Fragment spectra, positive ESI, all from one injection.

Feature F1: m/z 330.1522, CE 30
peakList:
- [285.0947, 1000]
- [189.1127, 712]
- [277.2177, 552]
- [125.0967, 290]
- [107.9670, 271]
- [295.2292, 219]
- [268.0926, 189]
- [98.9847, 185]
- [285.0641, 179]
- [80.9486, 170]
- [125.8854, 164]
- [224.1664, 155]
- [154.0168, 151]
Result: Ion formula probably C13H25NNaO7+. The call may need more than this one scan. The spectrum may be mixed. Retention 15.8 min.
Peak formulas, by exact mass: 125.0967 C8H13O+ | 189.1127 C9H17O4+ loss of C4H8NNaO3 | 285.0947 C11H18NaO7+ loss of C2H7N

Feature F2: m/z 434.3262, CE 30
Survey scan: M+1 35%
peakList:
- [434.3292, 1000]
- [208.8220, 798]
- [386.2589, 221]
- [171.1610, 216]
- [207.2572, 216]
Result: Ion formula probably C26H44NO4+. Retention 15.9 min.

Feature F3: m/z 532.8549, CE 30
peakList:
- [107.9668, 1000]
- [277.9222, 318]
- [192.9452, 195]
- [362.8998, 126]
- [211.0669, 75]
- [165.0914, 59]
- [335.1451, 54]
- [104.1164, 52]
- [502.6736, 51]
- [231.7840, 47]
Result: Reads as inorganic or metal-containing ion. Retention 15.7 min.

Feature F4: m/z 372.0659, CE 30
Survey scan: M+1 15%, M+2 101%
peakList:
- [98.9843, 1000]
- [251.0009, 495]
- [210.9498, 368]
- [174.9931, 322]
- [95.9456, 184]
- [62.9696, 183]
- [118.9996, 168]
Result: Candidate ion formulas, none certain: C16H19ClNO5S+ (score 0.16, explains 69%). Retention 15.6 min.

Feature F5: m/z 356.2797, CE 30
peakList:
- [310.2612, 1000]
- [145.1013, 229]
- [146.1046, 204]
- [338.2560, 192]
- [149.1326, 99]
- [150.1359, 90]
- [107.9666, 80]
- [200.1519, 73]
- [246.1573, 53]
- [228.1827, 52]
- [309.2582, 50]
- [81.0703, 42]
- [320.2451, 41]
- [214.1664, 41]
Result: Ion formula probably C20H38NO4+. The call may need more than this one scan. The spectrum may be mixed. Retention 15.8 min.

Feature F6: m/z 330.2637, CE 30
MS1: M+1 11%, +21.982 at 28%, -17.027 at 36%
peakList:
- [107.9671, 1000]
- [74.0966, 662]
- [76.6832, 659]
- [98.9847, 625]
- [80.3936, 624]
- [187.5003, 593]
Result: Ion formula probably C18H36NO4+. This scan alone may not settle the call. Much of the strong signal is not assigned to this ion. Retention 15.8 min.

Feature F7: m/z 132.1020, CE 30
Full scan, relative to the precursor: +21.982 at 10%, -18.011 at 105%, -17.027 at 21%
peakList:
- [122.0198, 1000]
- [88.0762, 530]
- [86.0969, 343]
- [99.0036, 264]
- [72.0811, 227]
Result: Ion C6H14NO2+, likely [M+H]+ of C6H13NO2; structure open. Retention 15.8 min.

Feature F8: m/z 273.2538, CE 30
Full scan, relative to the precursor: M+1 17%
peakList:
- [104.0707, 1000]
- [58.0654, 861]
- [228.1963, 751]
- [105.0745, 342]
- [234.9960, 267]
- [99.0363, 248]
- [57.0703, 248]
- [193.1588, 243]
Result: Neutral losses: C2H7N to 228.1963. Candidate ion formulas, none certain: C15H33N2O2+ (score 0.79, explains 61%). The first would be C15H32N2O2 as [M+H]+. Under C15H33N2O2+: fragment formulas: 228.1963 C13H26NO2+, 104.0707 C4H10NO2+, 58.0654 C3H8N+, 57.0703 C4H9+. Retention 15.6 min.

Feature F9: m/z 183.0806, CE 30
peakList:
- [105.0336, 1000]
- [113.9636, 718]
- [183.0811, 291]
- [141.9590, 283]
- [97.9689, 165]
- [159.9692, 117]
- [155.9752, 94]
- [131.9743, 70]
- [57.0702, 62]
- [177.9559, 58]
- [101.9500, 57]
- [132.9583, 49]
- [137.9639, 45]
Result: Likely Benzophenone, O=C(c1ccccc1)c1ccccc1 (C13H10O, [M+H]+). The spectrum may be mixed. Retention 15.9 min.

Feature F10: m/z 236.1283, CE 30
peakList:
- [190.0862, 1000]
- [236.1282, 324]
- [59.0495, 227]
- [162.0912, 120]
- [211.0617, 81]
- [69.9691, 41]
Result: Ion C13H18NO3+, likely [M+H]+ of C13H17NO3; structure open. Retention 15.6 min.
Peak formulas, by exact mass: 59.0495 C3H7O+ loss of C10H11NO2 | 162.0912 C10H12NO+ loss of C3H6O2 | 190.0862 C11H12NO2+ loss of C2H6O | 236.1282 C13H18NO3+ precursor

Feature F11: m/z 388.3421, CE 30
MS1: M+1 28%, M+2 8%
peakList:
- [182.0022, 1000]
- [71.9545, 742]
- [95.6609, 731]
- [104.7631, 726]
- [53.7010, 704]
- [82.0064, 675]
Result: Ion formula probably C22H46NO4+. Much of the strong signal is not assigned to this ion. Retention 15.7 min.

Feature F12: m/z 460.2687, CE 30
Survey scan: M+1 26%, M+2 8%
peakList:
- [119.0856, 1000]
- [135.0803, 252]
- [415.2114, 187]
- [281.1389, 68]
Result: Neutral losses: C2H7N to 415.2114. Candidate ion formulas, none certain: C26H38NO6+ (score 0.54, explains 95%). Under C26H38NO6+: peaks explained: 415.2114 C24H31O6+, 281.1389 C15H21O5+, 135.0803 C9H11O+, 119.0856 C9H11+. Retention 16.1 min.

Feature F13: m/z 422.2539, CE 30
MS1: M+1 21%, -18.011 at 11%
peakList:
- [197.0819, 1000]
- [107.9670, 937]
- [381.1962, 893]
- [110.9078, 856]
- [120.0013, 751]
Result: Ion formula C23H36NO6+; adduct and structure open. Much of the strong signal is not assigned to this ion. Retention 15.7 min.

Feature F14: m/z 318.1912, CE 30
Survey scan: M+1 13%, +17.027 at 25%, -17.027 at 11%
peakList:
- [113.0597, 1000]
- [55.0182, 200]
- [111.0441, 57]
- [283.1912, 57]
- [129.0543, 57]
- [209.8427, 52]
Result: Ion C15H28NO6+, likely [M+NH4]+ of C15H24O6; structure open. Retention 15.7 min.
Peak formulas, by exact mass: 55.0182 C3H3O+ | 111.0441 C6H7O2+ | 113.0597 C6H9O2+ | 129.0543 C6H9O3+ loss of C9H19NO3
Candidates for C15H24O6 [M+NH4]+, with the chance of each: 2-[2-(2-prop-2-enoyloxypropoxy)propoxy]propyl prop-2-enoate, C=CC(=O)OCC(C)OCC(C)OCC(C)OC(=O)C=C 0.23 | C=CC(=O)OCC(C)OCC(C)OC(C)COC(=O)C=C 0.17 | C=CC(=O)OC(C)COCC(C)OCC(C)OC(=O)C=C 0.10 | 3-[3-(3-prop-2-enoyloxypropoxy)propoxy]propyl prop-2-enoate, C=CC(=O)OCCCOCCCOCCCOC(=O)C=C 0.04 | other 0.46

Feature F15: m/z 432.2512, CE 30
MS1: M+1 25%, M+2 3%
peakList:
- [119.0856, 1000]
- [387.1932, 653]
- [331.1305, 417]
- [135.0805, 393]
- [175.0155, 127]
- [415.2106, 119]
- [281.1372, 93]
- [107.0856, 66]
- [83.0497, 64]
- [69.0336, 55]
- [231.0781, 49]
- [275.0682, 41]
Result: Neutral losses: C2H7N to 387.1932. Fragments with one fitting formula: 135.0805 C9H11O+, 119.0856 C9H11+, 107.0856 C8H11+, 83.0497 C5H7O+, 69.0336 C4H5O+. Retention 16.1 min.

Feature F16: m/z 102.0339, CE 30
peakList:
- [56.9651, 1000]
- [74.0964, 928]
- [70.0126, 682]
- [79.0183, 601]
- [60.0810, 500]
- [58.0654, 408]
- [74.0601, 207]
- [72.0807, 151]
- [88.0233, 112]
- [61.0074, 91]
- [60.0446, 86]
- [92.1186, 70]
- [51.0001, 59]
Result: Unassigned. The spectrum may be mixed. Retention 16.0 min.

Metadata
Acquired on: Thermo Q Exactive Orbitrap
Sample: run type: pooled QC; material: Feces; chromatography: Reversed phase; Thermo Hypersil GOLD aQ (100 x 2.1mm,1.9um)
Project: An anaerobic pathogen operates oxidative metabolism to colonize the inflamed intestine
Repository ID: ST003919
